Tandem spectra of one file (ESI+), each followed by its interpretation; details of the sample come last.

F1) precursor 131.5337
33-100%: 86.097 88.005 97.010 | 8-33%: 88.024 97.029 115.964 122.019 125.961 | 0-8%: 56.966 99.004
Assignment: Not annotated. tR 151 s.

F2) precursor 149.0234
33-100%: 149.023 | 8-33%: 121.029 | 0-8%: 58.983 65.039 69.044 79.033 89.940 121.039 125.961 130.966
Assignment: Ion formula C8H5O3+; adduct and structure open. tR 170 s.

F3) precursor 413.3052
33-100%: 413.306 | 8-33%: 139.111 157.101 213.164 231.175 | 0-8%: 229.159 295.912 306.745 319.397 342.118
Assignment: Best ion formula, uncertain: C27H41O3+. tR 146 s.
Structure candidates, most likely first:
  CC(=O)OC1CCC2(C)C(=CCC3C2CCC2(C)C3CC3CCCCC32C(C)=O)C1 as [M+H]+, p=0.30
  CC(CO)CC1=C2CC3C4CC=C5CC(O)CCC5(C)C4CCC3(C)C2C(C)C1=O as [M+H]+, p=0.09
  CC(C)CC1(O)CC(C)C2C1C(=O)C1C3C(O)C(O)C4CC(O)CCC4(C)C3CCC12C as [M+H-2H2O]+, p=0.05
  something else, p=0.56
Peaks:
  139.111 = C9H15O+
  157.101 = C12H13+
  213.164 = C16H21+
  229.159 = C16H21O+
  231.175 = C16H23O+
  413.306 = precursor

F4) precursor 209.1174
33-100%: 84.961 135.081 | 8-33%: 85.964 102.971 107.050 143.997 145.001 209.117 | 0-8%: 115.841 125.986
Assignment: Ion formula C12H17O3+; adduct and structure open. Possibly formed in the source. Much of the strong signal is not assigned to this ion. tR 167 s.

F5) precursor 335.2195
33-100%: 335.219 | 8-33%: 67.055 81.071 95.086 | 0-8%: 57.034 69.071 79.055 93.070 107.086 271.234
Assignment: Ion C18H32NaO4+, likely [M+Na]+ of C18H32O4; structure open. tR 230 s.
Peaks:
  57.034 = C3H5O+
  67.055 = C5H7+
  69.071 = C5H9+
  79.055 = C6H7+
  81.071 = C6H9+
  93.070 = C7H9+
  95.086 = C7H11+
  107.086 = C8H11+
  335.219 = precursor

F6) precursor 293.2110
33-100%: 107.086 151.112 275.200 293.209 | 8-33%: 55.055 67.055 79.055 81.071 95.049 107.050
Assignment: Ion formula C18H29O3+; adduct and structure open. tR 204 s.
Peaks:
  55.055 = C4H7+
  67.055 = C5H7+
  79.055 = C6H7+
  81.071 = C6H9+
  95.049 = C6H7O+
  107.050 = C7H7O+
  107.086 = C8H11+
  151.112 = C10H15O+
  293.209 = precursor

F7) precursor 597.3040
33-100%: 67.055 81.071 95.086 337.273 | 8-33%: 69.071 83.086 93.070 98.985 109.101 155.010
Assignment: Tentatively the lipid LPI 18:2 (C27H49O12P, [M+H]+). tR 258 s.
Peaks:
  67.055 = C5H7+
  69.071 = C5H9+
  81.071 = C6H9+
  83.086 = C6H11+
  93.070 = C7H9+
  95.086 = C7H11+
  98.985 = H4O4P+
  109.101 = C8H13+
  155.010 = C3H8O5P+
  337.273 = C21H37O3+

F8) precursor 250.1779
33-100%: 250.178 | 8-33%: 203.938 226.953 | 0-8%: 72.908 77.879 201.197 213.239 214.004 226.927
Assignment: Reads as inorganic or metal-containing ion. tR 176 s.

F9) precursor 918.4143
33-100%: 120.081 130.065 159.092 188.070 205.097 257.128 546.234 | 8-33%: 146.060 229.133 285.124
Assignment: Ion C48H56N9O10+, likely [M+H]+ of C48H55N9O10; structure open. tR 158 s.
Peaks:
  120.081 = C8H10N+
  130.065 = C9H8N+
  146.060 = C9H8NO+
  159.092 = C10H11N2+
  188.070 = C11H10NO2+
  205.097 = C11H13N2O2+
  229.133 = C14H17N2O+
  285.124 = C16H17N2O3+

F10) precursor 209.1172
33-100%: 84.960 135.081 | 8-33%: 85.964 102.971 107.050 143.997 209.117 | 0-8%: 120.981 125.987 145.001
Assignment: Best ion formula, uncertain: C12H17O3+. This spectrum alone may not be enough to confirm it. tR 201 s.

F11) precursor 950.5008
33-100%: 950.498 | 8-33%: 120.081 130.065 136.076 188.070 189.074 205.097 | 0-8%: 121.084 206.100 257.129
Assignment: By mass alone: 130.065 C9H8N+, 120.081 C8H10N+. tR 144 s.

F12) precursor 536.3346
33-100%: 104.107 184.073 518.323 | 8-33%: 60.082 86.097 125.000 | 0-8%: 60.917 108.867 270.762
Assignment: Tentatively the lipid LPC 18:2;O (C26H50NO8P, [M+H]+). tR 202 s.
Peaks:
  60.082 = C3H10N+
  86.097 = C5H12N+
  104.107 = C5H14NO+
  125.000 = C2H6O4P+
  184.073 = C5H15NO4P+
  518.323 = C26H49NO7P+

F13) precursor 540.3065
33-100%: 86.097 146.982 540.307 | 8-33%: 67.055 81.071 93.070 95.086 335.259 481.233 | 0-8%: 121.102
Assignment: Tentatively the lipid LPC 18:3 (C26H48NO7P, [M+Na]+). tR 242 s.
Peaks:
  67.055 = C5H7+
  81.071 = C6H9+
  86.097 = C5H12N+
  93.070 = C7H9+
  95.086 = C7H11+
  121.102 = C9H13+
  146.982 = C2H5NaO4P+
  335.259 = C21H35O3+
  481.233 = C23H39NaO7P+
  540.307 = precursor

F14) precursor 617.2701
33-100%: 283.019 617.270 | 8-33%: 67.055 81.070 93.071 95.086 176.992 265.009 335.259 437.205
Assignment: Tentatively the lipid LPI 18:3 (C27H47O12P, [M+Na]+). tR 239 s.
Peaks:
  67.055 = C5H7+
  81.070 = C6H9+
  93.071 = C7H9+
  95.086 = C7H11+
  176.992 = C3H7NaO5P+
  265.009 = C6H11NaO8P+
  283.019 = C6H13NaO9P+
  335.259 = C21H35O3+
  617.270 = precursor

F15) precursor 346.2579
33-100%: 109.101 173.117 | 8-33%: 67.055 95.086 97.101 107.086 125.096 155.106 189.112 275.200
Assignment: Ion C18H36NO5+, likely [M+NH4]+ of C18H32O5; structure open. Class: Fatty Acyls. tR 152 s.
Peaks:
  67.055 = C5H7+
  95.086 = C7H11+
  97.101 = C7H13+
  107.086 = C8H11+
  109.101 = C8H13+
  125.096 = C8H13O+
  155.106 = C9H15O2+
  173.117 = C9H17O3+
  189.112 = C9H17O4+

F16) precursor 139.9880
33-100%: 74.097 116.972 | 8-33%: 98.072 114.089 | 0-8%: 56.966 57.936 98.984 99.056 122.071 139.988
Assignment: Reads as inorganic or metal-containing ion. A better scan would help confirm this. tR 237 s.

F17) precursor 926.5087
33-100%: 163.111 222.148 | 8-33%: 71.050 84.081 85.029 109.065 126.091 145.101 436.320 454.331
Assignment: Ion C47H76NO17+, likely [M+H]+ of C47H75NO17; structure open. Class: Steroids and steroid derivatives. tR 145 s.
Peaks:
  71.050 = C4H7O+
  84.081 = C5H10N+
  85.029 = C4H5O2+
  109.065 = C7H9O+
  126.091 = C7H12NO+
  145.101 = C11H13+
  163.111 = C11H15O+
  436.320 = C26H44O5+•
  454.331 = C26H46O6+•

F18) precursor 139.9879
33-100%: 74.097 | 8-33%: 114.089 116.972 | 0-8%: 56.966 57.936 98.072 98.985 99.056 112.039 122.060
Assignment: Reads as inorganic or metal-containing ion. A better scan would help confirm this. tR 206 s.

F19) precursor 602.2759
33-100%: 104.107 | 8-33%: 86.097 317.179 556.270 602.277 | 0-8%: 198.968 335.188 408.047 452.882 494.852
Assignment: Candidate ion formulas, none certain: C35H40NO8+ (65% of fragment height). If right, neutral C35H39NO8, [M+H]+. If C35H40NO8+: fragments: 556.270 C34H38NO6+, 104.107 C5H14NO+, 86.097 C5H12N+. tR 249 s.

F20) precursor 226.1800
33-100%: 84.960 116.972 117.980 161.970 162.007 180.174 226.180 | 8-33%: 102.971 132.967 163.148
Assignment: Ion formula C13H24NO2+; adduct and structure open. A better scan would help confirm this. Much of the strong signal is not assigned to this ion. tR 157 s.

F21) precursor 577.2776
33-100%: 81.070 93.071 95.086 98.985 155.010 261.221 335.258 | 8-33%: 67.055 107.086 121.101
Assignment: Best ion formula, uncertain: C27H46O11P+. tR 238 s.
Peaks:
  67.055 = C5H7+
  81.070 = C6H9+
  93.071 = C7H9+
  95.086 = C7H11+
  98.985 = H4O4P+
  107.086 = C8H11+
  121.101 = C9H13+
  155.010 = C3H8O5P+
  261.221 = C18H29O+
  335.258 = C21H35O3+

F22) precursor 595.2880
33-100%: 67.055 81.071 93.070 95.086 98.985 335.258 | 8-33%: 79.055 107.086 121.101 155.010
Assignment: Tentatively the lipid LPI 18:3 (C27H47O12P, [M+H]+). tR 237 s.
Peaks:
  67.055 = C5H7+
  79.055 = C6H7+
  81.071 = C6H9+
  93.070 = C7H9+
  95.086 = C7H11+
  98.985 = H4O4P+
  107.086 = C8H11+
  121.101 = C9H13+
  155.010 = C3H8O5P+
  335.258 = C21H35O3+

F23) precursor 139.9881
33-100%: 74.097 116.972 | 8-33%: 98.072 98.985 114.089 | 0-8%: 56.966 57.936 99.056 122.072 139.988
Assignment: Reads as inorganic or metal-containing ion. A better scan would help confirm this. tR 260 s.

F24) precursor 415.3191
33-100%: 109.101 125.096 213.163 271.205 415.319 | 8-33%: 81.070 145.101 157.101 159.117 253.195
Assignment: By mass alone: 159.117 C12H15+, 157.101 C12H13+, 145.101 C11H13+, 125.096 C8H13O+, 109.101 C8H13+, 81.070 C6H9+. tR 144 s.

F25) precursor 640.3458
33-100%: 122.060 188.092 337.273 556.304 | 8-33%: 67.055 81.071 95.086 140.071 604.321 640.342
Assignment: Ion C29H55NO12P+, likely [M+H]+ of C29H54NO12P; structure open. tR 259 s.
Structure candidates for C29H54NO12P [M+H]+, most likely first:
  CCCCCC=CCC=CCCCCCCCC(=O)OCC(O)COP(=O)(O)OCCNCC1(O)OCC(O)C(O)C1O, p=0.39
  CCCCCC=CCC=CCCCCCCCC(=O)OC(CO)COP(=O)(O)OCCNCC1(O)OCC(O)C(O)C1O, p=0.27
  Hexosyl LPE 18:2, CCCCCC=CCC=CCCCCCCCC(=O)OC(CO)COP(=O)(O)OCCNC1OC(CO)C(O)C(O)C1O, p=0.06
  something else, p=0.28
Peaks:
  67.055 = C5H7+
  81.071 = C6H9+
  95.086 = C7H11+
  122.060 = C7H8NO+
  140.071 = C7H10NO2+
  188.092 = C8H14NO4+
  337.273 = C21H37O3+
  556.304 = C28H47NO8P+
  640.342 = precursor

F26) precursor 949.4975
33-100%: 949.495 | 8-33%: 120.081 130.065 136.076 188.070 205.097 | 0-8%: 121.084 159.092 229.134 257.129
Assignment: By mass alone: 159.092 C10H11N2+, 130.065 C9H8N+, 120.081 C8H10N+. tR 145 s.

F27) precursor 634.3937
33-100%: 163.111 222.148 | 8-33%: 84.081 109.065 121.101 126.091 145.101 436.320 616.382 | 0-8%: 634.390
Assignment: Neutral losses: H2O to 616.382. By mass alone: 145.101 C11H13+, 121.101 C9H13+, 109.065 C7H9O+, 84.081 C5H10N+. tR 145 s.

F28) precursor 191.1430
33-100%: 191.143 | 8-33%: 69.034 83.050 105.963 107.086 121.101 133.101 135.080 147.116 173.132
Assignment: Ion C13H19O+, likely [M+H]+ of C13H18O; structure open. tR 216 s.
Structure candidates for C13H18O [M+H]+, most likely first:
  Damascenone, CC=CC(=O)C1=C(C)C=CCC1(C)C, p=0.42
  4-[(E)-but-2-enylidene]-3,5,5-trimethylcyclohex-2-en-1-one, CC=CC=C1C(C)=CC(=O)CC1(C)C, p=0.19
  1,5,9-trimethylbicyclo[4.3.1]deca-4,8-dien-3-one, CC1=CC(=O)CC2(C)CC1CC=C2C, p=0.06
  4,8,8a-trimethyl-1,4a,5,6-tetrahydronaphthalen-2-one, CC1=CC(=O)CC2(C)C(C)=CCCC12, p=0.05
  something else, p=0.28
Peaks:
  69.034 = C4H5O+
  83.050 = C5H7O+
  107.086 = C8H11+
  121.101 = C9H13+
  133.101 = C10H13+
  135.080 = C9H11O+
  147.116 = C11H15+
  173.132 = C13H17+
  191.143 = precursor

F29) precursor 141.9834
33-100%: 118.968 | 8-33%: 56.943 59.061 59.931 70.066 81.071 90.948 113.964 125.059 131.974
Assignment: Probably not a sample metabolite as such: chromium adduct ion, CrC2H6N2O2+. tR 249 s.

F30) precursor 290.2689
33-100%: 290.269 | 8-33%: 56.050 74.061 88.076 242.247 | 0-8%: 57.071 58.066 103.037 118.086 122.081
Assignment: Ion C16H36NO3+, likely [M+H]+ of C16H35NO3; structure open. Class: Organonitrogen compounds. tR 205 s.
Structure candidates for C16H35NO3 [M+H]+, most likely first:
  N,N-bis(2-hydroxyethyl)dodecan-1-amine oxide, CCCCCCCCCCCC[N+]([O-])(CCO)CCO, p=0.49
  something else, p=0.51
Peaks:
  56.050 = C3H6N+
  57.071 = C4H9+
  58.066 = C3H8N+
  74.061 = C3H8NO+
  88.076 = C4H10NO+
  118.086 = C5H12NO2+
  122.081 = C4H12NO3+
  290.269 = precursor

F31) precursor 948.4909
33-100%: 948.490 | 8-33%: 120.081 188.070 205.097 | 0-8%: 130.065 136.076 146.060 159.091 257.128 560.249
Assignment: Ion C47H75NNaO17+, likely [M+Na]+ of C47H75NO17; structure open. Class: Steroids and steroid derivatives. Another ion of the same compound would help confirm this. tR 145 s.
Peaks:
  120.081 = C8H10N+
  130.065 = C9H8N+
  136.076 = C8H10NO+
  146.060 = C9H8NO+
  188.070 = C11H10NO2+
  948.490 = precursor

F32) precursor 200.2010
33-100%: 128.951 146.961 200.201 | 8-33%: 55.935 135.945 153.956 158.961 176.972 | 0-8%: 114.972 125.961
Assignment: Best ion formula, uncertain: C12H26NO+. Much of the strong signal is not assigned to this ion. tR 245 s.

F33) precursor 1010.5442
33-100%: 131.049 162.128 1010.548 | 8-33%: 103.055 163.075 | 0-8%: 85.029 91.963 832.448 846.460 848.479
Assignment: By mass alone: 162.128 C11H16N+, 103.055 C8H7+. tR 152 s.

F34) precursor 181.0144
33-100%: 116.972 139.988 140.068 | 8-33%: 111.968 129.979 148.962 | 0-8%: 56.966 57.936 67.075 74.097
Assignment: Reads as inorganic or metal-containing ion. tR 245 s.

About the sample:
Sample origin: Solanum tuberosum
Acquired on: Orbitrap
Study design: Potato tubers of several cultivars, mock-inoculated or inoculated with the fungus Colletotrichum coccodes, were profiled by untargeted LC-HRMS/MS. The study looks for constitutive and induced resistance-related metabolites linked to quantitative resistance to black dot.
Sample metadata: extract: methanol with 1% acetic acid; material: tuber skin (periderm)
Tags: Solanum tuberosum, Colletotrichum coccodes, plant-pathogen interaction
